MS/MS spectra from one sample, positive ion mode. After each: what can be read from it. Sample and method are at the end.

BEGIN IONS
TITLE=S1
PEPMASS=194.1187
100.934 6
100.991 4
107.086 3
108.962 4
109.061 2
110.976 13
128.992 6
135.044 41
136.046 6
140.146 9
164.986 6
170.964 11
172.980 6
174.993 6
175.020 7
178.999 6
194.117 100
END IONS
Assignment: Tentative composition C11H16NO2+. This scan alone may not settle the call. RT = 2.9 min

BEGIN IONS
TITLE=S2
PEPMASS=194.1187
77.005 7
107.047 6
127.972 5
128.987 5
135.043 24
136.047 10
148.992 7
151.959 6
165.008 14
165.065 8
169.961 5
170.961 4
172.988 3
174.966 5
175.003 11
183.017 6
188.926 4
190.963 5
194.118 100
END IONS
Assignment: Ion formula C11H16NO2+; adduct and structure open. This scan alone may not settle the call. RT = 2.9 min

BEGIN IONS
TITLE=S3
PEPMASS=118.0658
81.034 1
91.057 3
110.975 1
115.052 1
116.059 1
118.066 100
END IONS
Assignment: Ion formula C8H8N+; adduct and structure open. This scan alone may not settle the call. RT = 2.9 min

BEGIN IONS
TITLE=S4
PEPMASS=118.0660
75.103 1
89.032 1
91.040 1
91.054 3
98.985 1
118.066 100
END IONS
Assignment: Precursor loses HCN to 91.054. Fragments with one fitting formula: 91.054 C7H7+. Commonly read as 91.054 (benzyl or tropylium), though other structures fit. Formula: undetermined. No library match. RT = 3.0 min

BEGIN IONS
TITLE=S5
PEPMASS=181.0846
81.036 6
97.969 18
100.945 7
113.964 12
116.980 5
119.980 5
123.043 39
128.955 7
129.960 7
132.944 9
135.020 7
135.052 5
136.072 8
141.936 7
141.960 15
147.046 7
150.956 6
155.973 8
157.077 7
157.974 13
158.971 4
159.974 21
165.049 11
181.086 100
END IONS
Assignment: Likely inorganic or metal-containing ion. This scan alone may not settle the call. RT = 3.0 min

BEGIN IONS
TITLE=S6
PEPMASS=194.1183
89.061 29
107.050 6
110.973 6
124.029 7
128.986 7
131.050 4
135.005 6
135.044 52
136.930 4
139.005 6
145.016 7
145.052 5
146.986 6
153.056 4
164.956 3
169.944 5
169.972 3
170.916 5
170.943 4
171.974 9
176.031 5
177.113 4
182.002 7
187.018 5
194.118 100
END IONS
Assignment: Ion formula C11H16NO2+; adduct and structure open. This scan alone may not settle the call. RT = 3.0 min

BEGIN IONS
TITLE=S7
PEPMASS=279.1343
81.047 10
86.062 41
91.055 13 C7H7+ (loss of C7H12N2O4)
110.070 7
119.051 11
120.082 78 C8H10N+ (loss of C6H9NO4)
121.088 37
122.030 13
122.073 8
123.081 34 C8H11O+ (loss of C6H8N2O3)
124.093 9
127.042 11 C9H5N+•
132.067 100 C5H10NO3+ (loss of C9H9NO)
133.070 27
140.017 7
159.088 9
164.110 7
181.046 12
186.973 11
200.073 11
205.932 11
211.934 9
235.145 8 C13H19N2O2+ (loss of CO2)
237.008 10
238.939 13
245.220 12
276.942 7
279.136 91 C14H19N2O4+ precursor
END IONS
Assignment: Tentatively NC(Cc1ccccc1)C(=O)N1CC(O)CC1C(=O)O or a related isomer (C14H18N2O4, [M+H]+). RT = 3.0 min.
Ranked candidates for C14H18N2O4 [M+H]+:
- NC(Cc1ccccc1)C(=O)N1CC(O)CC1C(=O)O, p=68%
- none of these, p=32%

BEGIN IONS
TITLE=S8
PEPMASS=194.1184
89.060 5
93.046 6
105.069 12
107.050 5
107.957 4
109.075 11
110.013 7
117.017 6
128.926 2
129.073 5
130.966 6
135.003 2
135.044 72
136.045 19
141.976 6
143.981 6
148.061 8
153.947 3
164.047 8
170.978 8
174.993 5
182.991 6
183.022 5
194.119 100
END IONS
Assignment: Ion formula C11H16NO2+; adduct and structure open. This scan alone may not settle the call. RT = 3.0 min

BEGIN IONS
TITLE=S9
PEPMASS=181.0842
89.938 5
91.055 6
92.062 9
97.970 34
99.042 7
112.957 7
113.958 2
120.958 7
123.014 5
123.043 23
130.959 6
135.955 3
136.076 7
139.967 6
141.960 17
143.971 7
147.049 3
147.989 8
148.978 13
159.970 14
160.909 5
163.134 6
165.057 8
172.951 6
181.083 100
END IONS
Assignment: Likely inorganic or metal-containing ion. This scan alone may not settle the call. RT = 3.0 min

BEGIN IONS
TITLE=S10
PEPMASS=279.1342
95.085 7
97.065 7 C6H9O+ (loss of C8H10N2O3)
106.058 6
110.070 6
113.966 6
120.082 100 C8H10N+ (loss of C6H9NO4)
121.088 6
124.090 21
130.050 6 C5H8NO3+ (loss of C9H11NO)
132.067 65 C5H10NO3+ (loss of C9H9NO)
133.068 6
145.020 6
149.027 8
167.963 9
168.062 6
172.967 7
174.080 8
174.098 7
196.916 6
203.025 7
207.056 8
208.990 11
209.991 9
239.239 6
251.085 6
262.013 8
273.137 7
279.136 48 C14H19N2O4+ precursor
END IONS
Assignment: Tentatively NC(Cc1ccccc1)C(=O)N1CC(O)CC1C(=O)O or a related isomer (C14H18N2O4, [M+H]+). RT = 3.0 min.
Ranked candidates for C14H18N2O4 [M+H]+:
- NC(Cc1ccccc1)C(=O)N1CC(O)CC1C(=O)O, p=68%
- none of these, p=32%

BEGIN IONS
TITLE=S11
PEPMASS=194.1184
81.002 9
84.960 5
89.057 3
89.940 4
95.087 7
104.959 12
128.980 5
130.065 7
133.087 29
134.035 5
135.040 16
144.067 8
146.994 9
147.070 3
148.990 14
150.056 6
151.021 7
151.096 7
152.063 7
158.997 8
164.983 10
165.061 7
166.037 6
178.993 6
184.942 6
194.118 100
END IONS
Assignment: Tentative composition C11H16NO2+. This scan alone may not settle the call. RT = 3.0 min

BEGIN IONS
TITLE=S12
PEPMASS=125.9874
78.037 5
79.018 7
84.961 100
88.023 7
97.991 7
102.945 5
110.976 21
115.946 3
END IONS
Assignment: Likely inorganic or metal-containing ion. RT = 3.0 min

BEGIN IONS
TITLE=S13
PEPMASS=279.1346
79.054 8 C6H7+
107.050 8 C7H7O+ (loss of C7H12N2O3)
107.081 10 C3H11N2O2+ (loss of C11H8O2)
110.071 14
116.073 19
120.081 92 C8H10N+ (loss of C6H9NO4)
121.085 14
123.050 9
123.078 27
127.037 8
132.066 100 C5H10NO3+ (loss of C9H9NO)
133.072 14
136.077 13 C8H10NO+ (loss of C6H9NO3)
149.023 17
164.056 10
164.966 8
169.058 9
174.972 10
178.978 9
186.101 8
188.075 10
209.940 10
221.140 8
260.029 8
261.983 8
263.133 7
270.919 8
274.989 9
END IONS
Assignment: Tentatively NC(Cc1ccccc1)C(=O)N1CC(O)CC1C(=O)O or a related isomer (C14H18N2O4, [M+H]+). Class: Carboxylic acids and derivatives. RT = 3.0 min.
Ranked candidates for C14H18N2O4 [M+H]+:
- NC(Cc1ccccc1)C(=O)N1CC(O)CC1C(=O)O, p=68%
- none of these, p=32%

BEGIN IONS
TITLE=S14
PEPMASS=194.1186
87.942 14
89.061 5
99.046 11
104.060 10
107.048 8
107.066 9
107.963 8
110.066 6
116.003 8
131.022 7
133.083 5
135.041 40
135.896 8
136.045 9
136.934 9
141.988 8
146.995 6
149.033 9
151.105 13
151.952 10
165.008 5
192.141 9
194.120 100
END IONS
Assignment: Tentative composition C11H16NO2+. This scan alone may not settle the call. RT = 3.0 min

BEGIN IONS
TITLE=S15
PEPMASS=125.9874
84.960 100 CH3Cl2+ (loss of C2H3N)
88.024 6
92.011 7
97.009 5
97.034 10
109.034 4
109.067 5
110.976 10
END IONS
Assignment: Tentative composition C3H6Cl2N+. This scan alone may not settle the call. RT = 3.0 min

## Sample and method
Organism or sample type: Mus musculus
Mass spectrometer: maXis 4G
Preparation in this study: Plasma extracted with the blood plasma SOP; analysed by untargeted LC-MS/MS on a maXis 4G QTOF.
Group: specific-pathogen-free mouse
Dataset: Nobel twin study blood plasma
MassIVE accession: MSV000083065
